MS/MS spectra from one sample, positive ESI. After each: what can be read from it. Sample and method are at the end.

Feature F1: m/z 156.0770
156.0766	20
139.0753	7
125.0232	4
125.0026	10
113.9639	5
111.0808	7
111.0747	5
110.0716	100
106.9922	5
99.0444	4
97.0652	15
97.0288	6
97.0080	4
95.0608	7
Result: Likely histidine, NC(Cc1c[nH]cn1)C(=O)O (C6H9N3O2, [M+H]+). Class: Carboxylic acids and derivatives. RT = 32 s.
Possible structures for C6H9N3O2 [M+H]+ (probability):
histidine, NC(Cc1c[nH]cn1)C(=O)O 0.76
2-(2-amino-1H-imidazol-5-yl)propanoic acid, CC(C(=O)O)c1cnc(N)[nH]1 0.04
other 0.20
Fragment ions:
m/z 95.0608 C5H7N2+
m/z 97.0288 C5H5O2+
m/z 110.0716 C5H8N3+ histidine immonium
m/z 156.0766 C6H10N3O2+ (precursor)

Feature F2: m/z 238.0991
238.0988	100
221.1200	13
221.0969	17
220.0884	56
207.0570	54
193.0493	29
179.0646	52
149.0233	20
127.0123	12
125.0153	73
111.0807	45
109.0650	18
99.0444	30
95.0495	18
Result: [M+H]+ of C13H16ClNO; probably Ketamine, CNC1(c2ccccc2Cl)CCCCC1=O or a near isomer. Class: Benzene and substituted derivatives. RT = 131 s.
Possible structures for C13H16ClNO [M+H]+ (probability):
Ketamine, CNC1(c2ccccc2Cl)CCCCC1=O 0.48
1-(2-chlorophenyl)-2-methyliminocyclohexan-1-ol, CN=C1CCCCC1(O)c1ccccc1Cl 0.06
1-(2-Chloro-N-methylbenzimidoyl)cyclopentanol, CN=C(c1ccccc1Cl)C1(O)CCCC1 0.04
other 0.42
Fragment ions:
m/z 95.0495 C6H7O+
m/z 109.0650 C7H9O+
m/z 111.0807 C7H11O+
m/z 125.0153 C7H6Cl+
m/z 207.0570 C12H12ClO+
m/z 220.0884 C13H15ClN+
m/z 221.0969 C13H16ClN+•
m/z 238.0988 C13H17ClNO+ (precursor)

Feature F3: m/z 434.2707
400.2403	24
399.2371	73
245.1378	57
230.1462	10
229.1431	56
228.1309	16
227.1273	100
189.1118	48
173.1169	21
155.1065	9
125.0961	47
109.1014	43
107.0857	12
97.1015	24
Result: Small ions: 155.1065 C9H15O2+, 109.1014 C8H13+, 107.0857 C8H11+, 97.1015 C7H13+. No confident formula. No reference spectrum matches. RT = 261 s

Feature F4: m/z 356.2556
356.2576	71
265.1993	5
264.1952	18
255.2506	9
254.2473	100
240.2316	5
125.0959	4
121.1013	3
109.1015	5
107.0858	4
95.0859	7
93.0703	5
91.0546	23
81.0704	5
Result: Small ions: 109.1015 C8H13+, 95.0859 C7H11+, 93.0703 C7H9+, 91.0546 C7H7+. No confident formula. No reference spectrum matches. RT = 274 s

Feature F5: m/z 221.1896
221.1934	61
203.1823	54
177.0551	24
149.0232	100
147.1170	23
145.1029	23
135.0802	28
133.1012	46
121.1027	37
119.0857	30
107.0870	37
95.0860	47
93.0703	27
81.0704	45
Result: Small ions: 147.1170 C11H15+, 135.0802 C9H11O+, 133.1012 C10H13+, 119.0857 C9H11+, 95.0860 C7H11+, 93.0703 C7H9+, 81.0704 C6H9+. No confident formula. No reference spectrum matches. RT = 278 s

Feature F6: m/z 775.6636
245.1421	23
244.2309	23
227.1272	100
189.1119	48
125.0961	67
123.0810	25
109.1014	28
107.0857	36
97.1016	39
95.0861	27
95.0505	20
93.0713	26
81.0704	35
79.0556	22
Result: Small ions: 109.1014 C8H13+, 107.0857 C8H11+, 97.1016 C7H13+, 95.0861 C7H11+, 81.0704 C6H9+. No confident formula. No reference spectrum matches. RT = 298 s

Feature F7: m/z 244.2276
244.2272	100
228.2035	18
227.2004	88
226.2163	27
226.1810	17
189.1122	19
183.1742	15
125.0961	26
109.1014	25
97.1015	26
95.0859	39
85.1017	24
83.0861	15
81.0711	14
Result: [M+H]+ of C14H29NO2; a weak lead is N-lauroylethanolamine, CCCCCCCCCCCC(=O)NCCO or something close to it. Class: Organonitrogen compounds. RT = 338 s.
Possible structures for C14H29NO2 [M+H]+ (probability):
N-lauroylethanolamine, CCCCCCCCCCCC(=O)NCCO 0.50
N-(3-hydroxypropyl)undecanamide, CCCCCCCCCCC(=O)NCCCO 0.11
2-aminoethyl dodecanoate, CCCCCCCCCCCC(=O)OCCN 0.05
other 0.34
Fragment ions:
m/z 83.0861 C6H11+
m/z 85.1017 C6H13+
m/z 95.0859 C7H11+
m/z 97.1015 C7H13+
m/z 109.1014 C8H13+
m/z 183.1742 C12H23O+
m/z 226.2163 C14H28NO+
m/z 227.2004 C14H27O2+
m/z 244.2272 C14H30NO2+ (precursor)

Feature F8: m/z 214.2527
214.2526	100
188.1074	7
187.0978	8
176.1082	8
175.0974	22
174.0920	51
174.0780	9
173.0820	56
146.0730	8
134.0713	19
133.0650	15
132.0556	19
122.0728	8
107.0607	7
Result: Ion formula probably C14H32N+. Much of the strong signal is not assigned to this ion. RT = 423 s

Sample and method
Listed for the study as a whole: Homo sapiens, environmental samples
Instrument: Orbitrap (Q-Exactive)
Preparation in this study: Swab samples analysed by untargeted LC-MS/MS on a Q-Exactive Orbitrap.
Study design: Runs are organised into five groups on two plates, with blanks and QC runs.
Run details: material: swab
Repository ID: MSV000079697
